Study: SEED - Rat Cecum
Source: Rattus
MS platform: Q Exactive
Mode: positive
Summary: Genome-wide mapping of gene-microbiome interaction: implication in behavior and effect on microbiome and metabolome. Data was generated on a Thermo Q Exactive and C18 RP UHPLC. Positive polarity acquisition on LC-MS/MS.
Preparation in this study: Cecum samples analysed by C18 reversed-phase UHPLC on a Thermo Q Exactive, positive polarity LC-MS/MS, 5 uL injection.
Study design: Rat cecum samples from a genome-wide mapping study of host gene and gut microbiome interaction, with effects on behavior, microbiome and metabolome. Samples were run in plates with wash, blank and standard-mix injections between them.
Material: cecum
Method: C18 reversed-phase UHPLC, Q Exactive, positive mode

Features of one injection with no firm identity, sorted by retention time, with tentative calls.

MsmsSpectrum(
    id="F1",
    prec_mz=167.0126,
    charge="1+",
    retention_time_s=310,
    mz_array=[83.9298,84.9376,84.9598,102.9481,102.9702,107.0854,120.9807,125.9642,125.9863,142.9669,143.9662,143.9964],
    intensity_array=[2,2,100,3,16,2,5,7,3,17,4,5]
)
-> Reads as inorganic or metal-containing ion.

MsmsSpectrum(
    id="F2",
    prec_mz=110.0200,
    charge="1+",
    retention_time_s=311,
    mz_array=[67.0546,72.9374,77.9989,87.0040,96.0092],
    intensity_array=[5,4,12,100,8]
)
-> Probably not a sample metabolite as such: magnesium adduct ion, MgC2H4N3O+. A better scan would help confirm this.

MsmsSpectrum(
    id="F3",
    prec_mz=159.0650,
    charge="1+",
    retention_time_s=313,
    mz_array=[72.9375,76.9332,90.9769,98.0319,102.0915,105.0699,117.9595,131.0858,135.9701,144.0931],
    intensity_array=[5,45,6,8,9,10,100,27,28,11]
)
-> Reads as inorganic or metal-containing ion. A better scan would help confirm this.

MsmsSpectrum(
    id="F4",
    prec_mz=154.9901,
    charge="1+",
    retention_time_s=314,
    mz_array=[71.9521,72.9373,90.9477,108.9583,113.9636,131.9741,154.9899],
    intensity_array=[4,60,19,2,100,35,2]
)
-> Reads as inorganic or metal-containing ion.

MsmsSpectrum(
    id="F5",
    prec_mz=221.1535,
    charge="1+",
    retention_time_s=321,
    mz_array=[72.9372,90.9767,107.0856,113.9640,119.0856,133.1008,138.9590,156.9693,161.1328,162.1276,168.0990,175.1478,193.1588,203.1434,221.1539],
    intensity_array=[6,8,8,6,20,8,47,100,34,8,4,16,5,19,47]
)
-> Best ion formula, uncertain: C14H21O2+.

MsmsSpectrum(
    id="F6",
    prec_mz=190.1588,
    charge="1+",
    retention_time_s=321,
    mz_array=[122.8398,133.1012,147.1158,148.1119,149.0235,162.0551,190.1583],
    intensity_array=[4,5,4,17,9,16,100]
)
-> Composition C13H20N+; not identified further. A better scan would help confirm this.

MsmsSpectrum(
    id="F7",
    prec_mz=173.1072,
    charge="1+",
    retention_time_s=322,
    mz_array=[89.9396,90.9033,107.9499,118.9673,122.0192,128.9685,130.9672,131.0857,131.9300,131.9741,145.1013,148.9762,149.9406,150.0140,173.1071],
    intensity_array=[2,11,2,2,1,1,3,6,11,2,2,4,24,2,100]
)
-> Reads as inorganic or metal-containing ion. A better scan would help confirm this.

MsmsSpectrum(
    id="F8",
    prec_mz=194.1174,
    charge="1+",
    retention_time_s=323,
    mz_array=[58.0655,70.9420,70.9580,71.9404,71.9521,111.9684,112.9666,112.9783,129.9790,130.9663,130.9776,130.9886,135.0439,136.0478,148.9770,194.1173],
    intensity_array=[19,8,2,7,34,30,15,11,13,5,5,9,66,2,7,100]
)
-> C11H16NO2+; most likely C11H16NO2 as [M]+. No structure assigned.

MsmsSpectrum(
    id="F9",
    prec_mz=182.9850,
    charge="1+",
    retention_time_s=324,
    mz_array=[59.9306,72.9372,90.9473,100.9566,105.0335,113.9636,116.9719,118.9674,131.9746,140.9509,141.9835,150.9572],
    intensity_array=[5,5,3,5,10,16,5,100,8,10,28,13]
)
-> Reads as inorganic or metal-containing ion.

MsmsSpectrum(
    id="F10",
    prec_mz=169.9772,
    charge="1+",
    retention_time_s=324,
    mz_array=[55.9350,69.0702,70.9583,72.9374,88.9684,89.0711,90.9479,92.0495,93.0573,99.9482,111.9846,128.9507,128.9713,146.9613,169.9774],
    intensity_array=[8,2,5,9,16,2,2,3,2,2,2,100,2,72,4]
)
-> Reads as inorganic or metal-containing ion.

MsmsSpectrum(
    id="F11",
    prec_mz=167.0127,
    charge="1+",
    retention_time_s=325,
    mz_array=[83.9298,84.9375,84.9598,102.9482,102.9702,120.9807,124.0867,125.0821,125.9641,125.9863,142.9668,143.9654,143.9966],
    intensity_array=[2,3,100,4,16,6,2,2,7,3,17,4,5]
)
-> Reads as inorganic or metal-containing ion.

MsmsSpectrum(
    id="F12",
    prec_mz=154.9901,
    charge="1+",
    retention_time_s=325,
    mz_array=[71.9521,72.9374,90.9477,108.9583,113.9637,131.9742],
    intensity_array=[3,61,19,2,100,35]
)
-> Reads as inorganic or metal-containing ion.

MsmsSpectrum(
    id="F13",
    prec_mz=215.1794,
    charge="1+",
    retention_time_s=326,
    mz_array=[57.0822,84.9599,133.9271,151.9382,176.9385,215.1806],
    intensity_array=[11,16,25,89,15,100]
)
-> Composition C16H23+; not identified further. A better scan would help confirm this.

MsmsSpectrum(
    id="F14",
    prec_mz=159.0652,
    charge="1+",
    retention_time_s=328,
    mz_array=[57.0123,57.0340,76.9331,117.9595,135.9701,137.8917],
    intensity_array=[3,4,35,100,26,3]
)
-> Reads as inorganic or metal-containing ion.

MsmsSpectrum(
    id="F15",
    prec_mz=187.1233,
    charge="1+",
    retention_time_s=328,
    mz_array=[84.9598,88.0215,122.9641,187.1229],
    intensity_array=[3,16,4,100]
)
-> Best ion formula, uncertain: C12H15N2+. A better scan would help confirm this.

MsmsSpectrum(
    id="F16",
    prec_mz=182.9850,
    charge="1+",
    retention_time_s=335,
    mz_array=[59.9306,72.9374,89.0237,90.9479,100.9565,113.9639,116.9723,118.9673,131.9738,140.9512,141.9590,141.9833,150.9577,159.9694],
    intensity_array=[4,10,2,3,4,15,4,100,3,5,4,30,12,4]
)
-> Reads as inorganic or metal-containing ion.

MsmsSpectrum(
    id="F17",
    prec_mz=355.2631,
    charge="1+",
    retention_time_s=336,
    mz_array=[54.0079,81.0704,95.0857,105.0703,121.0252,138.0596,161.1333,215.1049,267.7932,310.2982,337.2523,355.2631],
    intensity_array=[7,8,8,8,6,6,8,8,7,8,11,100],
    ion=["","C6H9+","C7H11+","C8H9+","","","C12H17+ (C12H18O2 lost)","","","","C24H33O+ (H2O lost)","C24H35O2+ precursor"]
)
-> Best ion formula, uncertain: C24H35O2+.
Structure candidates for C24H34O2 [M+H]+, most likely first: O=C1C2CCCCC2C2CC3CCC4C(=O)C5CCCCC5C4C3CC12 (9%); O=C1C2CCCCC2C2CC3CC4C(=O)C5CCCCC5C4CC3CC12 (4%); O=C1C2CCC3CCCCC3C2C2C1CCC1C3CCCCC3C(=O)C12 (3%); not listed (84%)

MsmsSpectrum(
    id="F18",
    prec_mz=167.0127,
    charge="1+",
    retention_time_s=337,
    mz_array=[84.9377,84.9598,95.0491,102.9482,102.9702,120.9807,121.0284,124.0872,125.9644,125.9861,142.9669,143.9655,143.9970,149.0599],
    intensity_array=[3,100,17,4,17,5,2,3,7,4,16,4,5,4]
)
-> Reads as inorganic or metal-containing ion.

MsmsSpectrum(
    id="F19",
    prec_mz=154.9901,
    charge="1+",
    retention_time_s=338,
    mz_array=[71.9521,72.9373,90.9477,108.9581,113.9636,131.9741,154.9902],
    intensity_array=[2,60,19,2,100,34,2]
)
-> Reads as inorganic or metal-containing ion.

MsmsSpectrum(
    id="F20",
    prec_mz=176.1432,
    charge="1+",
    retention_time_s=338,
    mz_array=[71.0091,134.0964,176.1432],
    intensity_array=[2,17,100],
    ion=["","C9H12N+ (C3H6 lost)","C12H18N+ precursor"]
)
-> Composition C12H18N+; not identified further. A better scan would help confirm this.

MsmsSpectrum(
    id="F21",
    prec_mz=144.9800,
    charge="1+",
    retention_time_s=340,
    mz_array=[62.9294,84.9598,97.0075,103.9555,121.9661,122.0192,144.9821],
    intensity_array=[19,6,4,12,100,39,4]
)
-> Reads as inorganic or metal-containing ion.

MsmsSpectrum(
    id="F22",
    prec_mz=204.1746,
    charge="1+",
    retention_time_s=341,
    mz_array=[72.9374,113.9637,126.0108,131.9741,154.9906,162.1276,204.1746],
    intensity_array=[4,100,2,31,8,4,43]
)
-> Best ion formula, uncertain: C14H22N+. This ion alone may not settle the call. Much of the strong signal is not assigned to this ion.

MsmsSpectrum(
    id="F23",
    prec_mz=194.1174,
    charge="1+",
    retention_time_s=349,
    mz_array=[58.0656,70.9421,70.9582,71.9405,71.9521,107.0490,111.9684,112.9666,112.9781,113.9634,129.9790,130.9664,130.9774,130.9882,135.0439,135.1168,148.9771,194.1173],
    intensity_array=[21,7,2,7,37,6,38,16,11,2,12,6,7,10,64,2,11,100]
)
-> C11H16NO2+; most likely C11H16NO2 as [M]+. No structure assigned.

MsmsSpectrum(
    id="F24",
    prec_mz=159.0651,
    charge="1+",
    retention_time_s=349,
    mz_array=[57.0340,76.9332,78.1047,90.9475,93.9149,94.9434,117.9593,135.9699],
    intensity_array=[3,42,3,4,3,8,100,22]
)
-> Reads as inorganic or metal-containing ion.

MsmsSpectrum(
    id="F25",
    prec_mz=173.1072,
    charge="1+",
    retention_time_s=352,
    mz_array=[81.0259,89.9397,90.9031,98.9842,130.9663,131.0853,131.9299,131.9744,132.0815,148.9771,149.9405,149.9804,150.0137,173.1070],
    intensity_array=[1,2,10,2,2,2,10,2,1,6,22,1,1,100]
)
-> Reads as inorganic or metal-containing ion. A better scan would help confirm this.
